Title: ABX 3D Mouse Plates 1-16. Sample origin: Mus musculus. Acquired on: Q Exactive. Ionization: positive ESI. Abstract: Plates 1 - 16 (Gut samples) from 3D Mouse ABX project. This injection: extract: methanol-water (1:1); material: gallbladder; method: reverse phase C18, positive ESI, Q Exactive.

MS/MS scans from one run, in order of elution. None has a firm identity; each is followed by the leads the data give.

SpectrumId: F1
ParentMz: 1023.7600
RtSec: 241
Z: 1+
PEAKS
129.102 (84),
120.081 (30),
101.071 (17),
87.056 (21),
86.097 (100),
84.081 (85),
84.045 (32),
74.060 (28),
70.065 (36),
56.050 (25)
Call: Small ions: 129.102 C6H13N2O+, 120.081 C8H10N+, 101.071 C4H9N2O+, 87.056 C3H7N2O+, 86.097 C5H12N+, 84.081 C5H10N+, 84.045 C4H6NO+, 74.060 C3H8NO+, 70.065 C4H8N+, 56.050 C3H6N+. Possible markers: 120.081 (phenylalanine immonium), 86.097 (leucine or isoleucine immonium), 84.081 (lysine or pipecolate immonium). Formula: undetermined. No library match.

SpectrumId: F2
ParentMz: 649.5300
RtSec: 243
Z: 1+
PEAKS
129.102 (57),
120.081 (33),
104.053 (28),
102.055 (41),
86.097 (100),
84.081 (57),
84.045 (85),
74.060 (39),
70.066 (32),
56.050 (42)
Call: Ranked ion formulas (unconfirmed): C42H69N2O3+ 0.59. The first would be C42H68N2O3 as [M+H]+. Assuming C42H69N2O3+: fragments: 129.102 C6H13N2O+, 120.081 C8H10N+, 102.055 C4H8NO2+, 86.097 C5H12N+, 84.081 C5H10N+, 84.045 C4H6NO+, 74.060 C3H8NO+, 70.066 C4H8N+, 56.050 C3H6N+. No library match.

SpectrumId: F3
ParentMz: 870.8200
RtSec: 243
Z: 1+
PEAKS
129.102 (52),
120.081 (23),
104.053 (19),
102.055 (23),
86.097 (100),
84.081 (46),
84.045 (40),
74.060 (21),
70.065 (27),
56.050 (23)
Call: Small ions: 129.102 C6H13N2O+, 120.081 C8H10N+, 102.055 C4H8NO2+, 86.097 C5H12N+, 84.081 C5H10N+, 84.045 C4H6NO+, 74.060 C3H8NO+, 70.065 C4H8N+, 56.050 C3H6N+. Possible markers: 120.081 (phenylalanine immonium), 86.097 (leucine or isoleucine immonium), 84.081 (lysine or pipecolate immonium). Formula: undetermined. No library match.

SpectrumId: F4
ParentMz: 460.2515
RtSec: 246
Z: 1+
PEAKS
460.252 (53) precursor,
335.237 (100) C24H31O+,
317.229 (10),
253.159 (13) C18H21O+,
235.149 (16) C18H19+,
227.144 (11) C16H19O+,
211.151 (8) C13H23S+,
209.134 (10) C16H17+,
208.064 (49) C7H14NO4S+,
126.022 (98) C2H8NO3S+
Call: Best ion formula, uncertain: C26H38NO4S+. (p = 0.52).
Candidates for C26H41NO6S [M+H-2H2O]+, with the chance of each: CC(CCC(=O)NCCS(=O)(=O)O)C1CCC2C3C(=O)CC4CC(O)CCC4(C)C3C=CC12C (in silico), p=12%; something else, p=88%

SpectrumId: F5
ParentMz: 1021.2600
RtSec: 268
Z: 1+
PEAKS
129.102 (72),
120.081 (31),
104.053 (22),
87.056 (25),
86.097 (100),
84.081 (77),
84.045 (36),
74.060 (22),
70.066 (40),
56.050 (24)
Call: Small ions: 129.102 C6H13N2O+, 120.081 C8H10N+, 87.056 C3H7N2O+, 86.097 C5H12N+, 84.081 C5H10N+, 84.045 C4H6NO+, 74.060 C3H8NO+, 70.066 C4H8N+, 56.050 C3H6N+. Possible markers: 120.081 (phenylalanine immonium), 86.097 (leucine or isoleucine immonium), 84.081 (lysine or pipecolate immonium). Formula: undetermined. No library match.

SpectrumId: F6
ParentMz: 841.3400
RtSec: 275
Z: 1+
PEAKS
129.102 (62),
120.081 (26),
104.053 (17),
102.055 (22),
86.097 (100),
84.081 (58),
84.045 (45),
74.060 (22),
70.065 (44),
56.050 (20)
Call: Small ions: 129.102 C6H13N2O+, 120.081 C8H10N+, 102.055 C4H8NO2+, 86.097 C5H12N+, 84.081 C5H10N+, 84.045 C4H6NO+, 74.060 C3H8NO+, 70.065 C4H8N+, 56.050 C3H6N+. Possible markers: 120.081 (phenylalanine immonium), 86.097 (leucine or isoleucine immonium), 84.081 (lysine or pipecolate immonium). Formula: undetermined. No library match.

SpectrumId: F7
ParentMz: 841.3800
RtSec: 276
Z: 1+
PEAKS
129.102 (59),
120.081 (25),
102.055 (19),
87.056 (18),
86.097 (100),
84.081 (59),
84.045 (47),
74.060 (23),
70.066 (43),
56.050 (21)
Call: Small ions: 129.102 C6H13N2O+, 120.081 C8H10N+, 102.055 C4H8NO2+, 87.056 C3H7N2O+, 86.097 C5H12N+, 84.081 C5H10N+, 84.045 C4H6NO+, 74.060 C3H8NO+, 70.066 C4H8N+, 56.050 C3H6N+. Possible markers: 120.081 (phenylalanine immonium), 86.097 (leucine or isoleucine immonium), 84.081 (lysine or pipecolate immonium). Formula: undetermined. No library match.

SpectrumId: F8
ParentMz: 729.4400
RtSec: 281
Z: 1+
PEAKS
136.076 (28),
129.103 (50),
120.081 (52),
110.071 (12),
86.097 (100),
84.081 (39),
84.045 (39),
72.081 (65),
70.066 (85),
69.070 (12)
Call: Small ions: 136.076 C8H10NO+, 129.103 C6H13N2O+, 120.081 C8H10N+, 110.071 C5H8N3+, 86.097 C5H12N+, 84.081 C5H10N+, 84.045 C4H6NO+, 72.081 C4H10N+, 70.066 C4H8N+, 69.070 C5H9+. Possible markers: 136.076 (tyrosine immonium), 120.081 (phenylalanine immonium), 86.097 (leucine or isoleucine immonium). Formula: undetermined. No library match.

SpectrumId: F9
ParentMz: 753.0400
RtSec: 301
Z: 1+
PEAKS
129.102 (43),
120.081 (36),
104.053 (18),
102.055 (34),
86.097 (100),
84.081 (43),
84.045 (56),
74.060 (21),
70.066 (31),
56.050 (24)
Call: Small ions: 129.102 C6H13N2O+, 120.081 C8H10N+, 102.055 C4H8NO2+, 86.097 C5H12N+, 84.081 C5H10N+, 84.045 C4H6NO+, 74.060 C3H8NO+, 70.066 C4H8N+, 56.050 C3H6N+. Possible markers: 120.081 (phenylalanine immonium), 86.097 (leucine or isoleucine immonium), 84.081 (lysine or pipecolate immonium). Formula: undetermined. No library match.

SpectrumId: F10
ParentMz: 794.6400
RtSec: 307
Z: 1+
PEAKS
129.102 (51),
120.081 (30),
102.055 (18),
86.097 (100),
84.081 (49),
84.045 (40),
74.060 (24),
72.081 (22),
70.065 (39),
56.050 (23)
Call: Small ions: 129.102 C6H13N2O+, 120.081 C8H10N+, 102.055 C4H8NO2+, 86.097 C5H12N+, 84.081 C5H10N+, 84.045 C4H6NO+, 74.060 C3H8NO+, 72.081 C4H10N+, 70.065 C4H8N+, 56.050 C3H6N+. Possible markers: 120.081 (phenylalanine immonium), 86.097 (leucine or isoleucine immonium), 84.081 (lysine or pipecolate immonium). Formula: undetermined. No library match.

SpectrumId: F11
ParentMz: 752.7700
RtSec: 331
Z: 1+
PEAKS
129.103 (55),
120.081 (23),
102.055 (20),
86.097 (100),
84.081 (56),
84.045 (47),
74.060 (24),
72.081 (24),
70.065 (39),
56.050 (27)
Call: Small ions: 129.103 C6H13N2O+, 120.081 C8H10N+, 102.055 C4H8NO2+, 86.097 C5H12N+, 84.081 C5H10N+, 84.045 C4H6NO+, 74.060 C3H8NO+, 72.081 C4H10N+, 70.065 C4H8N+, 56.050 C3H6N+. Possible markers: 120.081 (phenylalanine immonium), 86.097 (leucine or isoleucine immonium), 84.081 (lysine or pipecolate immonium). Formula: undetermined. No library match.

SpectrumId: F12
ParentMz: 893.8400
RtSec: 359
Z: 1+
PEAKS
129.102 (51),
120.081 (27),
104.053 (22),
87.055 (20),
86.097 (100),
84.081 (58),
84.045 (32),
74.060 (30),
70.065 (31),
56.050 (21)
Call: Small ions: 129.102 C6H13N2O+, 120.081 C8H10N+, 87.055 C3H7N2O+, 86.097 C5H12N+, 84.081 C5H10N+, 84.045 C4H6NO+, 74.060 C3H8NO+, 70.065 C4H8N+, 56.050 C3H6N+. Possible markers: 120.081 (phenylalanine immonium), 86.097 (leucine or isoleucine immonium), 84.081 (lysine or pipecolate immonium). Formula: undetermined. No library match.

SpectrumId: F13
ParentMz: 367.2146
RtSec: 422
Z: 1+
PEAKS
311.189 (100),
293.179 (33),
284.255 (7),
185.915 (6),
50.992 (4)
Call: Ranked ion formulas (unconfirmed): C17H35O6S+ 0.58. The first would be C17H34O6S as [M+H]+. Assuming C17H35O6S+: fragments: 311.189 C14H31O5S+, 293.179 C14H29O4S+. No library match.

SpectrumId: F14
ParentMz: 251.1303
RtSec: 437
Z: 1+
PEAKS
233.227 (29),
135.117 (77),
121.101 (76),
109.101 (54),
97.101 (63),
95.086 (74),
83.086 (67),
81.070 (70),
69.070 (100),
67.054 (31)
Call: Small ions: 135.117 C10H15+, 121.101 C9H13+, 109.101 C8H13+, 97.101 C7H13+, 95.086 C7H11+, 83.086 C6H11+, 81.070 C6H9+, 69.070 C5H9+, 67.054 C5H7+. Ranked ion formulas (unconfirmed): C14H20ClN2+ 0.30. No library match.

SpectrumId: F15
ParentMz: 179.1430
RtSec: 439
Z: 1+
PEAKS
179.143 (78) precursor,
156.969 (49),
155.975 (100),
119.049 (43),
102.948 (33),
95.086 (66) C7H11+ (loss of C5H8O),
91.054 (42) C7H7+ (loss of C5H12O),
81.070 (64) C6H9+ (loss of C6H10O),
79.054 (36) C6H7+,
67.055 (63) C5H7+
Call: Composition C12H19O+; not identified further. May be an in-source fragment. (p = 0.99)

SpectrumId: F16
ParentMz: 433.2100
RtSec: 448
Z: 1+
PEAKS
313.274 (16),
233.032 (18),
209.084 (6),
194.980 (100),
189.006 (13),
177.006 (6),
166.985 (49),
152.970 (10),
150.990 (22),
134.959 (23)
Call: Ranked ion formulas (unconfirmed): C20H34ClN2O6+ 0.09. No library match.

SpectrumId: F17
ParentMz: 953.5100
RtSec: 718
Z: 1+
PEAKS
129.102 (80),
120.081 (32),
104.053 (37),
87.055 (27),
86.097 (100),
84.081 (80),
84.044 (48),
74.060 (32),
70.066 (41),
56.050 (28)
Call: Small ions: 129.102 C6H13N2O+, 120.081 C8H10N+, 87.055 C3H7N2O+, 86.097 C5H12N+, 84.081 C5H10N+, 84.044 C4H6NO+, 74.060 C3H8NO+, 70.066 C4H8N+, 56.050 C3H6N+. Possible markers: 120.081 (phenylalanine immonium), 86.097 (leucine or isoleucine immonium), 84.081 (lysine or pipecolate immonium). Formula: undetermined. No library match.

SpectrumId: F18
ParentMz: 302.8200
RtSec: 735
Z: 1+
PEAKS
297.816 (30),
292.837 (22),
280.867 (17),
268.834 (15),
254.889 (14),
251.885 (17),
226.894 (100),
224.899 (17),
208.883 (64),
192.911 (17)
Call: Reads as inorganic or metal-containing ion. (p = 0.80)
